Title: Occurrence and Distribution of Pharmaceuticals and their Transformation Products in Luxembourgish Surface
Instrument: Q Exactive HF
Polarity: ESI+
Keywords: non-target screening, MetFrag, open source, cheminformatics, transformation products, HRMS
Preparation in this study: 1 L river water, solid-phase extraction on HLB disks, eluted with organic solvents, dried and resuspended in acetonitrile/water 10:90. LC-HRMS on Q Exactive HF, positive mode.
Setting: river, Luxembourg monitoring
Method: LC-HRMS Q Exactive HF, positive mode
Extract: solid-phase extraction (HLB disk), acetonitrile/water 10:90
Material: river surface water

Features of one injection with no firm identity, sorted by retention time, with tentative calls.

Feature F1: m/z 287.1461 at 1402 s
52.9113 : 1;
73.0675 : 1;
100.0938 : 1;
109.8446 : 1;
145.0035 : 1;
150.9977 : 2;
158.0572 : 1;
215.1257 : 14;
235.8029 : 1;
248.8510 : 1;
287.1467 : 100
Best ion formula, uncertain: C12H24NaO6+. Estimated probability 0.73.

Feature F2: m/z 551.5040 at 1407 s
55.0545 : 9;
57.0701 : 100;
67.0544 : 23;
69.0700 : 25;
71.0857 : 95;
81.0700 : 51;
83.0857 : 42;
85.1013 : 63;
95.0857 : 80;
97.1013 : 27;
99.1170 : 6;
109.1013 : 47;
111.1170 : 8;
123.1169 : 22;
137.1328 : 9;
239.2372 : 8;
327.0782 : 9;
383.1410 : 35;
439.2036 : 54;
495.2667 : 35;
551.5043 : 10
Best ion formula, uncertain: C35H67O4+.

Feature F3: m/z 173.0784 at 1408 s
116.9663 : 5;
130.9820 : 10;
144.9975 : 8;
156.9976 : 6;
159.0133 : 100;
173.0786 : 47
Best ion formula, uncertain: C6H14NaO4+. Another ion of the same compound would help confirm this. Much of the strong signal is not assigned to this ion.

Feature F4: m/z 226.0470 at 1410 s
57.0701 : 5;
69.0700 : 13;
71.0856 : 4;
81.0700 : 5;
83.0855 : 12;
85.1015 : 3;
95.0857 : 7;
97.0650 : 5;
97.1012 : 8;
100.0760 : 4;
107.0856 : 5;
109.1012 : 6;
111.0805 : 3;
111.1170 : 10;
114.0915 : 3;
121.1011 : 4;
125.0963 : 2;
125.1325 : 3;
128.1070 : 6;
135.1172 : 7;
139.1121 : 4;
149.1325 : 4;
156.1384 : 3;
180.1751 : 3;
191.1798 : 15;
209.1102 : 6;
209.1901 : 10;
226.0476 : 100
Low-mass fragments fit 100.0760 C5H10NO+, 69.0700 C5H9+, 57.0701 C4H9+.

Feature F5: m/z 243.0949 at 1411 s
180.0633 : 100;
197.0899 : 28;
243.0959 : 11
Likely formula C8H13F3N2O3 ([M+H]+, ion C8H14F3N2O3+). Estimated probability 0.71.
Chance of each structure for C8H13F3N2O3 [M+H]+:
  N(6)-trifluoroacetyl-lysine, NC(CCCCNC(=O)C(F)(F)F)C(=O)O (31%)
  other (69%)

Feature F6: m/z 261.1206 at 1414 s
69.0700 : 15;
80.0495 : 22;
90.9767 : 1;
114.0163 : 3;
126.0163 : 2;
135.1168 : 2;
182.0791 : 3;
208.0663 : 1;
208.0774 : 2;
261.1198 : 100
Fragments: 182.0791 C7H11F3NO+, 80.0495 C5H6N+, 69.0700 C5H9+. Likely formula C12H16F3N2O ([M]+, ion C12H16F3N2O+). Estimated probability 0.81.
Chance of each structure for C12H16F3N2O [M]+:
  O=C(NCCCCC[n+]1ccccc1)C(F)(F)F (in silico) (21%)
  other (79%)

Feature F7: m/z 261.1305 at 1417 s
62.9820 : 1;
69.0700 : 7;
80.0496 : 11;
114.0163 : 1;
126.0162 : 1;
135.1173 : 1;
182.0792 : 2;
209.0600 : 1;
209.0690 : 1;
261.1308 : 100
Low-mass fragments fit 80.0496 C5H6N+, 69.0700 C5H9+.

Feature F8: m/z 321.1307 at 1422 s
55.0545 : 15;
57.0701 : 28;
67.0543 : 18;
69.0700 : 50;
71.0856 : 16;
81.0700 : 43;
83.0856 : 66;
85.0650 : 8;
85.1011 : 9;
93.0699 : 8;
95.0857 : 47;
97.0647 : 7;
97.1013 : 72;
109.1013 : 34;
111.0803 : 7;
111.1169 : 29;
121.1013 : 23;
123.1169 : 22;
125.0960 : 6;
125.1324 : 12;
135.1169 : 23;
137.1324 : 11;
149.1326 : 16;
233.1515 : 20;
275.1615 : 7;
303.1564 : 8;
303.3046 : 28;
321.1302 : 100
Formula candidates: C21H21OS+ (91% of fragment height); C15H22NaO6+ (95% of fragment height). Low-mass fragments fit 97.1013 C7H13+, 83.0856 C6H11+, 69.0700 C5H9+.

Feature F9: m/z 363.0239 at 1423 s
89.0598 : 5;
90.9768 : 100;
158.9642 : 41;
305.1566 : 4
Likely inorganic or metal-containing ion. Estimated probability 0.80.

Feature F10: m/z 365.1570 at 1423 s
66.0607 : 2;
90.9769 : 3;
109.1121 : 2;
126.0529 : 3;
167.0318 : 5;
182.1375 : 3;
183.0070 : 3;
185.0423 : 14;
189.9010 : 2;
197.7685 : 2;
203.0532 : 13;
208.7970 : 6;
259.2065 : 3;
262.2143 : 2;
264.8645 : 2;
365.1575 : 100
Main product ions: 203.0532 C6H12NaO6+, 185.0423 C6H10NaO5+, 167.0318 C6H8NaO4+. Best ion formula, uncertain: C17H26NaO7+.

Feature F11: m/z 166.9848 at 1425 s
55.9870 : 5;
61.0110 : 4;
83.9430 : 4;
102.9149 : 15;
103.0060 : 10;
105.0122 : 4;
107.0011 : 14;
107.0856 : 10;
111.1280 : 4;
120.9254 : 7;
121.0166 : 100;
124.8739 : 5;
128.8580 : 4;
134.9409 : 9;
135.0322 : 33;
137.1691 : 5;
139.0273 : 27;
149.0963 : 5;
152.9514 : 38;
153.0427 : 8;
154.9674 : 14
Likely inorganic or metal-containing ion. A better scan would help confirm this. Estimated probability 0.78.

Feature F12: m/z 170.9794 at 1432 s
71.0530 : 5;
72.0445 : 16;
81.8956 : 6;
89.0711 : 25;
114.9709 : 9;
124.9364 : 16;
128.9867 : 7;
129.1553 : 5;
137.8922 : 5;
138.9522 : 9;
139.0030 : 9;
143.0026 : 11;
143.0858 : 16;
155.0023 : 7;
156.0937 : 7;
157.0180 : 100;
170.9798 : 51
Precursor loses C2H6O to 124.9364.

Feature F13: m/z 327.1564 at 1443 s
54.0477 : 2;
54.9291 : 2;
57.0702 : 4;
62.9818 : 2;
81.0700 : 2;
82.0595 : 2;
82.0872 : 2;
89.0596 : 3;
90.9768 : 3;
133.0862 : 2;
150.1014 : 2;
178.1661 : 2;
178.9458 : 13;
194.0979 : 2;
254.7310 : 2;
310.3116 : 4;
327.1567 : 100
Best ion formula, uncertain: C18H24NaO4+. A better scan would help confirm this.

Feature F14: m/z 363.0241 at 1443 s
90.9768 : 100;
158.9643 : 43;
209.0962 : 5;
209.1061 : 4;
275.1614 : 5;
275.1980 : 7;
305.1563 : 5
Likely inorganic or metal-containing ion. Estimated probability 0.80.

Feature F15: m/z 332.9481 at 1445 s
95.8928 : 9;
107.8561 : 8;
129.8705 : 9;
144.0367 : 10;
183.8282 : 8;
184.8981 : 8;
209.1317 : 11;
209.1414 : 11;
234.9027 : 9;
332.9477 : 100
Likely inorganic or metal-containing ion. Estimated probability 0.65.

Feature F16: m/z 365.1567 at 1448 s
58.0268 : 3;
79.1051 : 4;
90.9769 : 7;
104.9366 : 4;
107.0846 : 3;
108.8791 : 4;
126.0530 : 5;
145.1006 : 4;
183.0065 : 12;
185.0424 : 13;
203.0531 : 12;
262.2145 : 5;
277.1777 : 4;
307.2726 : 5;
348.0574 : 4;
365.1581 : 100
Peaks explained: 277.1777 C15H26NaO3+, 203.0531 C6H12NaO6+, 185.0424 C6H10NaO5+. Likely formula C17H26O7 ([M+Na]+, ion C17H26NaO7+).

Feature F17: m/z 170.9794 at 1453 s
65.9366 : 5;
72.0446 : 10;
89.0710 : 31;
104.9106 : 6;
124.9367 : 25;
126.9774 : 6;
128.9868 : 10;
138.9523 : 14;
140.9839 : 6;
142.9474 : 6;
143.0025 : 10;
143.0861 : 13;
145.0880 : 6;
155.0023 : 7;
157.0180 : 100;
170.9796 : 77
Precursor loses CH4O to 138.9523, C2H6O to 124.9367.

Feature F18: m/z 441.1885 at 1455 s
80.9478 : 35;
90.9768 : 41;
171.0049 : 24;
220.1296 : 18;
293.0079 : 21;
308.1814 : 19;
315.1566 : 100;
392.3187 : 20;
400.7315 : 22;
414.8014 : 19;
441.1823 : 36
Composition C23H30NaO7+; not identified further. A better scan would help confirm this.

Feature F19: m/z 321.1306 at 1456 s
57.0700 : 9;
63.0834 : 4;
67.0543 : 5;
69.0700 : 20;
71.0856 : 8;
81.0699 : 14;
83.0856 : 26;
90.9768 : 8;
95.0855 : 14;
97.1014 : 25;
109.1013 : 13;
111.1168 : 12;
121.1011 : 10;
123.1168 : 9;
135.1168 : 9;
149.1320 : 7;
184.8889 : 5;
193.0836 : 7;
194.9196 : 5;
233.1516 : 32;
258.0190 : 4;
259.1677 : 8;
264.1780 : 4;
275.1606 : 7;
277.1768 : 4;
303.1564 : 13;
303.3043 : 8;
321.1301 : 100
Formula candidates: C15H22NaO6+ (79% of fragment height). Low-mass fragments fit 97.1014 C7H13+, 83.0856 C6H11+, 69.0700 C5H9+.
